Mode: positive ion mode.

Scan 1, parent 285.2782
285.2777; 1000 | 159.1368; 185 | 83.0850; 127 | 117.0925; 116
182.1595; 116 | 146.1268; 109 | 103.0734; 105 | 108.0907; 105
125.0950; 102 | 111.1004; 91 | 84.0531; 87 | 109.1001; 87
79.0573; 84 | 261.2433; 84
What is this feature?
Tentatively the lipid FA 17:0 methyl ester (C18H36O2, [M+H]+). RT = 9.0 min

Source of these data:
Instrument: maXis
Sample metadata: run type: pooled QC
Data set: CalTech murine model autism study
